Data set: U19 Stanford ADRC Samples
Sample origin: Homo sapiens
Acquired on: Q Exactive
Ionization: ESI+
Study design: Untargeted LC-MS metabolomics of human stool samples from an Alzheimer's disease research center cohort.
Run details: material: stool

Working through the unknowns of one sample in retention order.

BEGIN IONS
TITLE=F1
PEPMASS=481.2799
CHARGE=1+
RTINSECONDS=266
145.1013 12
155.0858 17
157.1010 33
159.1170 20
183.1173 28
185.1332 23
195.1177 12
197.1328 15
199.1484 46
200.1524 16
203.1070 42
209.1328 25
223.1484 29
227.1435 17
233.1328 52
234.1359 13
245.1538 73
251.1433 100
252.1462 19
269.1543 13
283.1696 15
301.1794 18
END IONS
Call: By mass alone: 159.1170 C12H15+, 157.1010 C12H13+, 155.0858 C12H11+, 145.1013 C11H13+.

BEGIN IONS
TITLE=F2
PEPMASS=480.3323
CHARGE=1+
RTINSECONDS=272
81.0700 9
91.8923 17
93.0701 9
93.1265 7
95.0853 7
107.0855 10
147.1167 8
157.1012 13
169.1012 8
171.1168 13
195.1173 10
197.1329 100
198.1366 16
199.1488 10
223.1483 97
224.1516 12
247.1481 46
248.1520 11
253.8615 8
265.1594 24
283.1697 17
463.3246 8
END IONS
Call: C27H46NO6+; most likely C27H42O6 as [M+NH4]+. No structure assigned.
Peak assignments: 81.0700: C6H9+ | 93.0701: C7H9+ | 95.0853: C7H11+ | 107.0855: C8H11+ | 147.1167: C11H15+ | 157.1012: C12H13+ | 169.1012: C13H13+ | 171.1168: C13H15+ | 195.1173: C15H15+ | 197.1329: C15H17+ | 199.1488: C15H19+ | 223.1483: C17H19+ | 247.1481: C19H19+

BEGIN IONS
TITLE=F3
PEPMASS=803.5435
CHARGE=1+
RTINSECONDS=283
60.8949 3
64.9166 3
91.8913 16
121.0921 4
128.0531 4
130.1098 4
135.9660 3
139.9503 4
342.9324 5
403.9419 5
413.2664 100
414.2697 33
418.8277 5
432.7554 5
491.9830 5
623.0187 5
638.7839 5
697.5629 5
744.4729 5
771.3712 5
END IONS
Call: Tentative composition C48H76NaO8+. This scan alone may not settle the call.
Peak assignments: 413.2664: C24H38NaO4+
